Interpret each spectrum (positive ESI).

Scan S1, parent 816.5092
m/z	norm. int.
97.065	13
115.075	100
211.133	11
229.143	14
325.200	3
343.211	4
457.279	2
Ion C42H74NO14+, likely [M+NH4]+ of C42H70O14; structure open. Retention 6.5 min.

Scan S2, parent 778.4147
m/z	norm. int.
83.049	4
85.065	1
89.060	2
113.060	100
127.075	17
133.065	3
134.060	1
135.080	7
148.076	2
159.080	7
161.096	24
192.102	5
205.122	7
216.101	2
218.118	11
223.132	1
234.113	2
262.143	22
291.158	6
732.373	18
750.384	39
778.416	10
Neutral losses: C2H4 to 750.384, C2H6O to 732.373. Small ions: 135.080 C9H11O+, 127.075 C7H11O2+, 113.060 C6H9O2+. No formula scored well. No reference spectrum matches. Retention 6.5 min.

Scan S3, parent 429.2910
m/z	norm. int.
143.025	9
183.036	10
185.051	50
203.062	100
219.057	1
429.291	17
Ranked ion formulas (unconfirmed): C27H42O2P+ (100% of fragment height). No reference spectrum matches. Retention 6.6 min.

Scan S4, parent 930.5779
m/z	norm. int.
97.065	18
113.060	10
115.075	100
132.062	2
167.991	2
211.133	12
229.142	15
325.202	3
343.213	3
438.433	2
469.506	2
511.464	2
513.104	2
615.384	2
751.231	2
Small ions: 115.075 C6H11O2+, 113.060 C6H9O2+, 97.065 C6H9O+. No formula scored well. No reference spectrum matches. Retention 6.8 min.

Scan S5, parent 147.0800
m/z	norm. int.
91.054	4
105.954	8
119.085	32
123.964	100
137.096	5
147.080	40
Neutral losses: CO to 119.085. Ion formula probably C10H11O+. Much of the strong signal is not assigned to this ion. Retention 8.1 min.

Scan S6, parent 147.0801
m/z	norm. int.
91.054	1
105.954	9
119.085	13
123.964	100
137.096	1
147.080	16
Neutral losses: CO to 119.085. Ion formula probably C10H11O+. Much of the strong signal is not assigned to this ion. Retention 8.6 min.

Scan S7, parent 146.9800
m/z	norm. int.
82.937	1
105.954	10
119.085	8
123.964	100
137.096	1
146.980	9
Likely inorganic or metal-containing ion. Retention 8.9 min.

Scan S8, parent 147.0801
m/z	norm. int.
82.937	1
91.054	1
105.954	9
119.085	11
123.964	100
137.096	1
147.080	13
Neutral losses: CO to 119.085. Ion formula probably C10H11O+. Much of the strong signal is not assigned to this ion. Retention 9.8 min.

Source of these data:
Species: Homo sapiens
Instrument: Q Exactive
Sample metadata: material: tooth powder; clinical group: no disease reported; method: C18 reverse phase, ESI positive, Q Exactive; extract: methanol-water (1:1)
Project: phase2 1000 teeth
